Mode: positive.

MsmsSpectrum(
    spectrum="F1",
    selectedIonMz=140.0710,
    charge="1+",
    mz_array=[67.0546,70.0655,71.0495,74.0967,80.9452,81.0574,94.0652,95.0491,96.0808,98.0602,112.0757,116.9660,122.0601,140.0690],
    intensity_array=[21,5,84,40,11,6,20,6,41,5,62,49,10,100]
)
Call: Neutral losses: H2O to 122.0601, CO to 112.0757, CO2 to 96.0808, CH2O2 to 94.0652. Fragments with one fitting formula: 122.0601 C7H8NO+, 112.0757 C6H10NO+, 98.0602 C5H8NO+, 96.0808 C6H10N+, 95.0491 C6H7O+, 94.0652 C6H8N+, 74.0967 C4H12N+, 71.0495 C4H7O+, 70.0655 C4H8N+, 67.0546 C5H7+. No confident formula. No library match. tR 0.6 min.

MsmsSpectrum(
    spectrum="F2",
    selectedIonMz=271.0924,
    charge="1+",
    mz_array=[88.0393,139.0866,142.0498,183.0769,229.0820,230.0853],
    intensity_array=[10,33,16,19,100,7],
    label=["C3H6NO2+","C7H11N2O+","C6H8NO3+","C8H11N2O3+ (loss of C3H4O3)","C9H13N2O5+ (loss of C2H2O)",""]
)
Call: Ion C11H15N2O6+, likely [M+H]+ of C11H14N2O6; structure open. Class: Carboxylic acids and derivatives. (p = 0.87). tR 0.7 min.

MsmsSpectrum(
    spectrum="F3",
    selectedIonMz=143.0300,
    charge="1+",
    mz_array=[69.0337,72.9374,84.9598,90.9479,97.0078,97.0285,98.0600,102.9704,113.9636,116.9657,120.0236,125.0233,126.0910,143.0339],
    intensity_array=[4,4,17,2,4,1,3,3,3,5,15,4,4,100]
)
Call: No confident formula. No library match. tR 0.8 min.

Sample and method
Sample origin: Homo sapiens
Mass spectrometer: Q Exactive
Time: 12:00 h
Extract: 80% methanol
Material: saliva
Dataset: SEED - Saliva Dataset
Accession: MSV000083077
